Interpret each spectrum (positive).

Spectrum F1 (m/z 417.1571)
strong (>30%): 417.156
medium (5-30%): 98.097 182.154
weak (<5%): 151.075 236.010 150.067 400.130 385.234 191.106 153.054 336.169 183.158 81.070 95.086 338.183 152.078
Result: Low-mass fragments fit 98.097 C6H12N+. Formula: undetermined. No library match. Retention 618 s.

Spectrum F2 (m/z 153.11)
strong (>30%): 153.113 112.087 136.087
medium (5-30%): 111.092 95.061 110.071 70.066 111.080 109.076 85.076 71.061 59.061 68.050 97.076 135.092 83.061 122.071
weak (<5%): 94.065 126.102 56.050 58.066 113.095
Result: Low-mass fragments fit 85.076 C4H9N2+, 71.061 C3H7N2+, 70.066 C4H8N+, 59.061 C2H7N2+. Formula: undetermined. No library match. Retention 621 s.

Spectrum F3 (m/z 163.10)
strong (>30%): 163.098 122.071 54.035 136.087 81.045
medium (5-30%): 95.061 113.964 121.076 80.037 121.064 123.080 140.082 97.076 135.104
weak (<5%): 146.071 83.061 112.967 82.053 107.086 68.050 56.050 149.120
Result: Low-mass fragments fit 95.061 C5H7N2+, 81.045 C4H5N2+, 54.035 C3H4N+. Formula: undetermined. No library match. Retention 621 s.

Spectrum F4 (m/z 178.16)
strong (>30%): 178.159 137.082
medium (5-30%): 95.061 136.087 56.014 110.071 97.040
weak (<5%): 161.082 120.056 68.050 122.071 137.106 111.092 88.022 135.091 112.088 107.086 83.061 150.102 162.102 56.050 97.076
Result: Low-mass fragments fit 68.050 C4H6N+. Formula: undetermined. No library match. Retention 622 s.

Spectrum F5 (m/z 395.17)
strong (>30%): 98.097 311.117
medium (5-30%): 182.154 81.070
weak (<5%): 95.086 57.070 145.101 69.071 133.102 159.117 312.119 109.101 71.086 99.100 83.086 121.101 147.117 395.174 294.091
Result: Low-mass fragments fit 98.097 C6H12N+, 81.070 C6H9+. Formula: undetermined. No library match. Retention 620 s.

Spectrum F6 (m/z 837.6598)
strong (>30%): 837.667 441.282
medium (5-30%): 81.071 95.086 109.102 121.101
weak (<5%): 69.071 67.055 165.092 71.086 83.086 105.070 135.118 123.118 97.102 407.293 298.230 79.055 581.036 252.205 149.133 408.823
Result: Low-mass fragments fit 165.092 C10H13O2+, 123.118 C9H15+, 121.101 C9H13+, 105.070 C8H9+, 97.102 C7H13+, 95.086 C7H11+, 83.086 C6H11+, 71.086 C5H11+, 69.071 C5H9+, 67.055 C5H7+. Formula: undetermined. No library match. Retention 618 s.

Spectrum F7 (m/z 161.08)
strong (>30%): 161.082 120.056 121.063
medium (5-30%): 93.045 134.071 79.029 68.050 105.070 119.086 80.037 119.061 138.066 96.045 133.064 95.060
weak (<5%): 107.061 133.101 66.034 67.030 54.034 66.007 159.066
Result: Low-mass fragments fit 107.061 C6H7N2+, 96.045 C5H6NO+, 95.060 C5H7N2+, 93.045 C5H5N2+, 79.029 C4H3N2+, 68.050 C4H6N+, 67.030 C3H3N2+, 66.034 C4H4N+, 54.034 C3H4N+. Formula: undetermined. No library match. Retention 622 s.

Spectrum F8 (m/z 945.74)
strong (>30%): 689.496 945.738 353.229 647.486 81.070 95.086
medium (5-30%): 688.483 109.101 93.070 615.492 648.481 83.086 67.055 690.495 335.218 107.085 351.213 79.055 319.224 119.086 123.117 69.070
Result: Low-mass fragments fit 123.117 C9H15+, 119.086 C9H11+, 109.101 C8H13+, 107.085 C8H11+, 95.086 C7H11+, 93.070 C7H9+, 83.086 C6H11+, 81.070 C6H9+, 79.055 C6H7+, 69.070 C5H9+, 67.055 C5H7+. Formula: undetermined. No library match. Retention 620 s.

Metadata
Sample origin: Euphorbiaceae
Instrument: Q-Exactive Plus
Preparation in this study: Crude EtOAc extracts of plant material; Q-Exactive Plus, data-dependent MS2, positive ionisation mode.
Material: plant crude extract
Setting: New Caledonia
Extract: ethyl acetate
Method: Q-Exactive Plus, ddMS2, positive mode
Dataset: New Caledonian Euphorbiaceae part1
Keywords: euphorbiaceae, new-caledonia
